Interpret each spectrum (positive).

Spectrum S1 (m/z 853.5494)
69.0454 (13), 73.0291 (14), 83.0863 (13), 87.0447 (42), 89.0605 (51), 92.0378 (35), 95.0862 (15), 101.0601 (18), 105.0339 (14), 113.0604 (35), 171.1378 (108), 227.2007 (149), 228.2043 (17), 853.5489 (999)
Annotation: Low-mass fragments fit 113.0604 C6H9O2+, 101.0601 C5H9O2+, 95.0862 C7H11+, 89.0605 C4H9O2+, 87.0447 C4H7O2+, 83.0863 C6H11+, 73.0291 C3H5O2+, 69.0454 C3H5N2+. Commonly read as 89.0605 (polyethylene glycol unit), though other structures fit. No formula scored well. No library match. Elutes at 1049 s.

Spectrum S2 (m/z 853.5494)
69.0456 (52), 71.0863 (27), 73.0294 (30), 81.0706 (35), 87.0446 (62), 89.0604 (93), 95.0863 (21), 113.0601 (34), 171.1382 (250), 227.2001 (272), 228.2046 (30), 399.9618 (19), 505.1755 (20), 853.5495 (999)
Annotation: Low-mass fragments fit 113.0601 C6H9O2+, 95.0863 C7H11+, 89.0604 C4H9O2+, 87.0446 C4H7O2+, 81.0706 C6H9+, 73.0294 C3H5O2+, 71.0863 C5H11+, 69.0456 C3H5N2+. Commonly read as 89.0604 (polyethylene glycol unit), though other structures fit. No formula scored well. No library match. Elutes at 1049 s.

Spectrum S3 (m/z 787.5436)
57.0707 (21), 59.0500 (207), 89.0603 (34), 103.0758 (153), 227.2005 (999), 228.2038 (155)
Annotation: Tentative composition C39H79O15+. Confidence 0.77. Elutes at 1049 s.
Assigned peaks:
- 227.2005 = C14H27O2+
- 103.0758 = C5H11O2+
- 59.0500 = C3H7O+

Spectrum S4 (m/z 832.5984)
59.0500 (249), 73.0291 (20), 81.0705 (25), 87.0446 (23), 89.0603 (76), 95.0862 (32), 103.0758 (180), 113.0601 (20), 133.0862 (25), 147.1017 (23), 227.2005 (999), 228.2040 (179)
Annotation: Low-mass fragments fit 103.0758 C5H11O2+, 89.0603 C4H9O2+, 59.0500 C3H7O+. No formula scored well. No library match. Elutes at 1049 s.

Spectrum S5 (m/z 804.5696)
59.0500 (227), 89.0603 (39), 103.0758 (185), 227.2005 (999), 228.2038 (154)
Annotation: [M+NH4]+ of C39H78O15; a weak lead is CCCCCCCCCCCC(=O)OCCOCCOCCOCCOCCOCCOCCOCCOCCOCCOCCOCCOCCOC or something close to it. Confidence 0.70. Elutes at 1050 s.
Possible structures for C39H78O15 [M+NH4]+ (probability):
- CCCCCCCCCCCC(=O)OCCOCCOCCOCCOCCOCCOCCOCCOCCOCCOCCOCCOCCOC, p=0.70
- not listed, p=0.30
Assigned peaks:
- 227.2005 = C14H27O2+
- 103.0758 = C5H11O2+
- 59.0500 = C3H7O+

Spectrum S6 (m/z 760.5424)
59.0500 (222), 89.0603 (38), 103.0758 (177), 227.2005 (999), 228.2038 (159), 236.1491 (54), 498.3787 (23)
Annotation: [M+NH4]+ of C37H74O14; a weak lead is CCCCCCCCCCCC(=O)OCCOCCOCCOCCOCCOCCOCCOCCOCCOCCOCCOCCOC or something close to it. Likely class: Fatty Acyls. Confidence 0.59. Elutes at 1051 s.
Possible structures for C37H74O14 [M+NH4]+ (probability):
- CCCCCCCCCCCC(=O)OCCOCCOCCOCCOCCOCCOCCOCCOCCOCCOCCOCCOC, p=0.59
- not listed, p=0.41
Assigned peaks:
- 236.1491 = C10H22NO5+
- 227.2005 = C14H27O2+
- 103.0758 = C5H11O2+
- 59.0500 = C3H7O+

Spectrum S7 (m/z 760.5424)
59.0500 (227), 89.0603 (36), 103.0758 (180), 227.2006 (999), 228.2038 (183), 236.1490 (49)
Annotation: [M+NH4]+ of C37H74O14; a weak lead is CCCCCCCCCCCC(=O)OCCOCCOCCOCCOCCOCCOCCOCCOCCOCCOCCOCCOC or something close to it. Likely class: Fatty Acyls. Confidence 0.59. Elutes at 1051 s.
Possible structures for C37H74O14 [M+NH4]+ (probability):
- CCCCCCCCCCCC(=O)OCCOCCOCCOCCOCCOCCOCCOCCOCCOCCOCCOCCOC, p=0.59
- not listed, p=0.41
Assigned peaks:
- 236.1490 = C10H22NO5+
- 227.2006 = C14H27O2+
- 103.0758 = C5H11O2+
- 59.0500 = C3H7O+

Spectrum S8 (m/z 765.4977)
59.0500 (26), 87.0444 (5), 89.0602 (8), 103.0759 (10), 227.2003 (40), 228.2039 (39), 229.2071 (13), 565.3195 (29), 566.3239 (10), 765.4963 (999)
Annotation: [M+Na]+ of C37H74O14; a weak lead is CCCCCCCCCCCC(=O)OCCOCCOCCOCCOCCOCCOCCOCCOCCOCCOCCOCCOC or something close to it. Likely class: Fatty Acyls. Another ion of the same compound would help confirm this. Confidence 0.63. Elutes at 1051 s.
Assigned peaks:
- 765.4963 = C37H74NaO14+ (precursor)
- 565.3195 = C25H50NaO12+
- 227.2003 = C14H27O2+
- 103.0759 = C5H11O2+
- 89.0602 = C4H9O2+
- 87.0444 = C4H7O2+
- 59.0500 = C3H7O+

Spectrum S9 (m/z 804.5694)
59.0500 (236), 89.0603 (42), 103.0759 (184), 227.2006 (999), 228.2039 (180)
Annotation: [M+NH4]+ of C39H78O15; a weak lead is CCCCCCCCCCCC(=O)OCCOCCOCCOCCOCCOCCOCCOCCOCCOCCOCCOCCOCCOC or something close to it. Confidence 0.70. Elutes at 1053 s.
Possible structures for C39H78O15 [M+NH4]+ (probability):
- CCCCCCCCCCCC(=O)OCCOCCOCCOCCOCCOCCOCCOCCOCCOCCOCCOCCOCCOC, p=0.70
- not listed, p=0.30
Assigned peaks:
- 227.2006 = C14H27O2+
- 103.0759 = C5H11O2+
- 89.0603 = C4H9O2+
- 59.0500 = C3H7O+

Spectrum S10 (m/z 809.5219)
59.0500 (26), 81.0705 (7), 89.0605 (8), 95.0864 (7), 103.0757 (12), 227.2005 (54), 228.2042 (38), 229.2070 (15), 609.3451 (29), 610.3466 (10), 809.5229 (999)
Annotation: [M+Na]+ of C39H78O15; a weak lead is CCCCCCCCCCCC(=O)OCCOCCOCCOCCOCCOCCOCCOCCOCCOCCOCCOCCOCCOC or something close to it. Another ion of the same compound would help confirm this. Confidence 0.62. Elutes at 1053 s.
Assigned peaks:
- 809.5229 = C39H78NaO15+ (precursor)
- 609.3451 = C27H54NaO13+
- 227.2005 = C14H27O2+
- 103.0757 = C5H11O2+
- 95.0864 = C7H11+
- 89.0605 = C4H9O2+
- 81.0705 = C6H9+
- 59.0500 = C3H7O+

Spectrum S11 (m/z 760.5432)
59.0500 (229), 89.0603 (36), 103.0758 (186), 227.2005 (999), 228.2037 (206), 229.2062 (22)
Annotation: [M+NH4]+ of C37H74O14; a weak lead is CCCCCCCCCCCC(=O)OCCOCCOCCOCCOCCOCCOCCOCCOCCOCCOCCOCCOC or something close to it. Likely class: Fatty Acyls. Confidence 0.59. Elutes at 1053 s.
Possible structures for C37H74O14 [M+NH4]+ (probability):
- CCCCCCCCCCCC(=O)OCCOCCOCCOCCOCCOCCOCCOCCOCCOCCOCCOCCOC, p=0.59
- not listed, p=0.41
Assigned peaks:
- 227.2005 = C14H27O2+
- 103.0758 = C5H11O2+
- 59.0500 = C3H7O+

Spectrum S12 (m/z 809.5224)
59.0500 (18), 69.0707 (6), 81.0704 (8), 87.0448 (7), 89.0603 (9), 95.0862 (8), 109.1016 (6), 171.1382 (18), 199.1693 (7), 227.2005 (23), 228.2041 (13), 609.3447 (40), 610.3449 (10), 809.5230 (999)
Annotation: Tentative composition C39H78NaO15+. Another ion of the same compound would help confirm this. Confidence 0.73. Elutes at 1053 s.
Assigned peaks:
- 809.5230 = C39H78NaO15+ (precursor)
- 609.3447 = C27H54NaO13+
- 227.2005 = C14H27O2+
- 199.1693 = C12H23O2+
- 171.1382 = C10H19O2+
- 109.1016 = C8H13+
- 95.0862 = C7H11+
- 89.0603 = C4H9O2+
- 87.0448 = C4H7O2+
- 81.0704 = C6H9+
- 69.0707 = C5H9+
- 59.0500 = C3H7O+

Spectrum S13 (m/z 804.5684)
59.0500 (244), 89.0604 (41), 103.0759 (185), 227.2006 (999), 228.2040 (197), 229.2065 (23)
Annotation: [M+NH4]+ of C39H78O15; a weak lead is CCCCCCCCCCCC(=O)OCCOCCOCCOCCOCCOCCOCCOCCOCCOCCOCCOCCOCCOC or something close to it. Confidence 0.70. Elutes at 1053 s.
Possible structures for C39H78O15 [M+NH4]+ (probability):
- CCCCCCCCCCCC(=O)OCCOCCOCCOCCOCCOCCOCCOCCOCCOCCOCCOCCOCCOC, p=0.70
- not listed, p=0.30
Assigned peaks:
- 227.2006 = C14H27O2+
- 103.0759 = C5H11O2+
- 89.0604 = C4H9O2+
- 59.0500 = C3H7O+

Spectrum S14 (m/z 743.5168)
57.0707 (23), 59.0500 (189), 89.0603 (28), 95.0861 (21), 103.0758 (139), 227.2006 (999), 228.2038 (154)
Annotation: [M+H]+ of C37H74O14; a weak lead is CCCCCCCCCCCC(=O)OCCOCCOCCOCCOCCOCCOCCOCCOCCOCCOCCOCCOC or something close to it. Confidence 0.61. Elutes at 1053 s.
Possible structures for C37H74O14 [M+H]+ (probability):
- CCCCCCCCCCCC(=O)OCCOCCOCCOCCOCCOCCOCCOCCOCCOCCOCCOCCOC, p=0.61
- not listed, p=0.39
Assigned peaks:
- 227.2006 = C14H27O2+
- 103.0758 = C5H11O2+
- 59.0500 = C3H7O+

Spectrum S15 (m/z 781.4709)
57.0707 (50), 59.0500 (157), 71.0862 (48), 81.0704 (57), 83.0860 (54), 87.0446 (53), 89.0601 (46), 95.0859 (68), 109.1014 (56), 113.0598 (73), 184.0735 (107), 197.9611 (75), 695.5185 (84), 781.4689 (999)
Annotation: Low-mass fragments fit 109.1014 C8H13+, 95.0859 C7H11+, 89.0601 C4H9O2+, 87.0446 C4H7O2+, 83.0860 C6H11+, 81.0704 C6H9+, 71.0862 C5H11+, 59.0500 C3H7O+, 57.0707 C4H9+. Commonly read as 89.0601 (polyethylene glycol unit), though other structures fit. No formula scored well. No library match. Elutes at 1054 s.

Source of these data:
Species: Theonella swinhoei
Instrument: Q Exactive
Study design: Extracts of whole Theonella swinhoei (yellow chemotype) sponge were compared with two Entotheonella-enriched cell fractions obtained by differential centrifugation. The aim is to link the sponge's polyketides and modified peptides to the Entotheonella symbiont.
Strain: yellow chemotype
Title: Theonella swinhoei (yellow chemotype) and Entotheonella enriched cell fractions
